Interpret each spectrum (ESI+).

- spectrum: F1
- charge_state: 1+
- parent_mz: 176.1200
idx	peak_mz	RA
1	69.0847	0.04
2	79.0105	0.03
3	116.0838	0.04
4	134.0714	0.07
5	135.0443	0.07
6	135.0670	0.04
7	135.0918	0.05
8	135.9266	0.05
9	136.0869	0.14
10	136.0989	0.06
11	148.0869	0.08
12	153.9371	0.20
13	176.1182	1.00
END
Ion C10H14N3+, likely [M+H]+ of C10H13N3; structure open. It comes off at 535 s.

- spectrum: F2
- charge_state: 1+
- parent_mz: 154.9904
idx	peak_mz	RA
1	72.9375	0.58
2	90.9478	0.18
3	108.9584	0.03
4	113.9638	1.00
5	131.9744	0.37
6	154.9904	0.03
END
Likely inorganic or metal-containing ion. It comes off at 536 s.

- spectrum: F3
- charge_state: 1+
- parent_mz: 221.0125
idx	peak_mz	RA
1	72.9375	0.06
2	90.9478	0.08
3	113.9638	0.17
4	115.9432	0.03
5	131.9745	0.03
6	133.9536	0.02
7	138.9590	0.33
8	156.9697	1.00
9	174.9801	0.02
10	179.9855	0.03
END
Likely inorganic or metal-containing ion. It comes off at 537 s.

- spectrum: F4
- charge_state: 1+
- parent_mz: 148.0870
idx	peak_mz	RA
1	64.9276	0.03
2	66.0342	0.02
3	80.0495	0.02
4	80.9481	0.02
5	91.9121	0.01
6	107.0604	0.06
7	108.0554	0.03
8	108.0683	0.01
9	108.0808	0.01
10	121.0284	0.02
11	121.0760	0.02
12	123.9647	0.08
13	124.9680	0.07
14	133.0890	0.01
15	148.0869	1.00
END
Tentative composition C8H10N3+. It comes off at 538 s.

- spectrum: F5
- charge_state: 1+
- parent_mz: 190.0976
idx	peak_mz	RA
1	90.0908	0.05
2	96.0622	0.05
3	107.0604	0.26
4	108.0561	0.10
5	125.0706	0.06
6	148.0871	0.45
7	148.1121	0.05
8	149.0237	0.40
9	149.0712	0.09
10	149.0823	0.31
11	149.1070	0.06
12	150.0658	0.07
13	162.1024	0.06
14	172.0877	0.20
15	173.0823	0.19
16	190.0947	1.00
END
Neutral losses: H2O to 172.0877, CO to 162.1024, C2H2O to 148.0871. It comes off at 539 s.

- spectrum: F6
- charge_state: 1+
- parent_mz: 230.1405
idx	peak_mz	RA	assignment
1	125.1467	0.05
2	129.9267	0.06
3	135.1412	0.06
4	148.0875	0.34	C8H10N3+ (C4H6N2 lost)
5	149.0826	0.07	C7H9N4+ (C5H7N lost)
6	153.1620	0.06
7	189.1137	0.08	C10H13N4+ (C2H3N lost)
8	230.1404	1.00	C12H16N5+ (precursor)
END
Ion C12H16N5+, likely [M+H]+ of C12H15N5; structure open. This scan alone may not settle the call. It comes off at 542 s.

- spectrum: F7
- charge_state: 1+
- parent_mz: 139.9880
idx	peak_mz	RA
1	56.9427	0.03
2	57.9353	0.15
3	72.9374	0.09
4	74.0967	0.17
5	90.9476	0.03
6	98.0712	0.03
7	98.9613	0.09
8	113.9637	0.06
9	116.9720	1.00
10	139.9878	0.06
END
Reads as nickel adduct ion (NiC4H6N2+). It comes off at 543 s.

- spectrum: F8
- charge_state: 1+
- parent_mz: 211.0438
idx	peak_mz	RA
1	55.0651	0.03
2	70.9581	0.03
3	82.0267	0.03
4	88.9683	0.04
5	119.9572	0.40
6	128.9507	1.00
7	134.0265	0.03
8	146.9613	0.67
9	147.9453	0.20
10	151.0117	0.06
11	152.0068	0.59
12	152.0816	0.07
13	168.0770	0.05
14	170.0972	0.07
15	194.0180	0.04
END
Likely inorganic or metal-containing ion. It comes off at 546 s.

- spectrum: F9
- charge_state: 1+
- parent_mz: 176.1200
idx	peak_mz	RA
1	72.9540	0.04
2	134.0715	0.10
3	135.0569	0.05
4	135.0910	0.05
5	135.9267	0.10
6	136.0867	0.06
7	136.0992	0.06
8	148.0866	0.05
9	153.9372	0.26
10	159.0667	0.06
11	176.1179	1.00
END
Unknown. It comes off at 547 s.

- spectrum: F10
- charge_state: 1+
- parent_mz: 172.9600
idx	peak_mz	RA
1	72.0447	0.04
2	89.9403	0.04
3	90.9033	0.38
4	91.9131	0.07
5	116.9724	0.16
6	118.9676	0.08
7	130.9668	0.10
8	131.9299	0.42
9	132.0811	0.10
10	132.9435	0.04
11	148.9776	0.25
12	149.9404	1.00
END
Likely inorganic or metal-containing ion. It comes off at 548 s.

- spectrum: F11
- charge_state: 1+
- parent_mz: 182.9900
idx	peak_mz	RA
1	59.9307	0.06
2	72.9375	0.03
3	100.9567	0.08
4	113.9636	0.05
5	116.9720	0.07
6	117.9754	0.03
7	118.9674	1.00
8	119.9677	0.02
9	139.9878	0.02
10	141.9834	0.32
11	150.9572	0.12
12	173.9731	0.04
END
Likely inorganic or metal-containing ion. It comes off at 548 s.

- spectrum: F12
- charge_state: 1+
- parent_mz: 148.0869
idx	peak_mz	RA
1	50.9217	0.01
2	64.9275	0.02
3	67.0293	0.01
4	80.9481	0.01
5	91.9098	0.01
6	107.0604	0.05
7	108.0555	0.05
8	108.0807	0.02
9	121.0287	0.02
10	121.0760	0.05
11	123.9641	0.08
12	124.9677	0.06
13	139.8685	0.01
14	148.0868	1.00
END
The ion is C8H10N3+. It comes off at 549 s.

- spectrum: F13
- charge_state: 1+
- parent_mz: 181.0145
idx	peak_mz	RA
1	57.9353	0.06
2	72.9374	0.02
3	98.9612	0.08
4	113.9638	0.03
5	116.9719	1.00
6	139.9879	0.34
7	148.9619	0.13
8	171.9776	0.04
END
Likely inorganic or metal-containing ion. It comes off at 551 s.

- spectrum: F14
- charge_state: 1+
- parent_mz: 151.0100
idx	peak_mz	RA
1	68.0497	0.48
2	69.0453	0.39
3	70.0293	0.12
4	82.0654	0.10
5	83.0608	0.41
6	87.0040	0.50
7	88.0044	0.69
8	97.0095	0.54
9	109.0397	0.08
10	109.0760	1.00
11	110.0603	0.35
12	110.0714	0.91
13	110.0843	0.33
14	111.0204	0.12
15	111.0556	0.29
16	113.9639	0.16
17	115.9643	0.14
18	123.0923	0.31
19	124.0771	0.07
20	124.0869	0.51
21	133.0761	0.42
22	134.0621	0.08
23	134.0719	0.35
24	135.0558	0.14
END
No confident match or formula. It comes off at 552 s.

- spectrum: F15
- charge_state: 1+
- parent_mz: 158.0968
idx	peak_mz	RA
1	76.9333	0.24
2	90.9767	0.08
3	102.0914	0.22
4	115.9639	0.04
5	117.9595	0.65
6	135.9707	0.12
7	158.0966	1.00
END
Likely inorganic or metal-containing ion. It comes off at 552 s.

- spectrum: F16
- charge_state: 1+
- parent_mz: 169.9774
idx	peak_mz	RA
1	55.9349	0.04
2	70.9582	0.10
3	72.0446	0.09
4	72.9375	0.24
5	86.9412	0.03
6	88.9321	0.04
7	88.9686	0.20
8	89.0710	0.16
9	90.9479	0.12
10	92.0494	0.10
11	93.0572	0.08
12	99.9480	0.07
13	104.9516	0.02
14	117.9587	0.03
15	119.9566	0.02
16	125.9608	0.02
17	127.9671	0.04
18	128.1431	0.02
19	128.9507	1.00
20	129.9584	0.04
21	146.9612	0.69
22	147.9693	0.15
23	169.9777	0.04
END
Likely inorganic or metal-containing ion. It comes off at 552 s.

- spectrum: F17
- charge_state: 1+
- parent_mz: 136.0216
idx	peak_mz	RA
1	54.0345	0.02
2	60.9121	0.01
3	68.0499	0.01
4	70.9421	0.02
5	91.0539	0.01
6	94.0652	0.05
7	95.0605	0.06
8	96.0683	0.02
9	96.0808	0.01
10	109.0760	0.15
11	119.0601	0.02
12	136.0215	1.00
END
Tentative composition C7H6NS+. It comes off at 555 s.

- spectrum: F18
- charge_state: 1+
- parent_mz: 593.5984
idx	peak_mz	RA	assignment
1	97.1317	0.06
2	206.8496	0.06
3	309.3255	0.34	C20H41N2+
4	310.3092	1.00	C20H40NO+
5	311.3140	0.11
6	327.3380	0.10	C20H43N2O+
7	445.7360	0.07
8	523.9199	0.08
END
Likely CCCCCCCCCCCCCCCCCC(=O)NCCNC(=O)CCCCCCCCCCCCCCCCC or a close isomer (C38H76N2O2, [M+H]+). Class: Fatty Acyls. It comes off at 556 s.
Ranked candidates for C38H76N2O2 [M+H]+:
- CCCCCCCCCCCCCCCCCC(=O)NCCNC(=O)CCCCCCCCCCCCCCCCC, p=0.74
- something else, p=0.26

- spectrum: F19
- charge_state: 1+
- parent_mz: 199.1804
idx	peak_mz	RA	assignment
1	57.0218	0.03
2	74.0967	1.00	C4H12N+
3	76.9331	0.04
4	83.0853	0.04	C6H11+
5	100.0758	0.34	C5H10NO+ (C6H13N lost)
6	117.9595	0.52
7	131.9225	0.04
8	135.9702	0.16
9	158.1536	0.04	C9H20NO+ (C2H3N lost)
10	199.1799	0.42	C11H23N2O+ (precursor)
END
Ion C11H23N2O+, likely [M+H]+ of C11H22N2O; structure open. Class: Organic carbonic acids and derivatives. It comes off at 556 s.
Ranked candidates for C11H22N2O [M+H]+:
- 3-cyclohexyl-1,1-diethylurea, CCN(CC)C(=O)NC1CCCCC1, p=0.49
- something else, p=0.51

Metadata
Acquired on: Q Exactive
Method: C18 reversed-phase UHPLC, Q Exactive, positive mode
Run type: blank
Dataset: SEED - Rat Cecum
Repository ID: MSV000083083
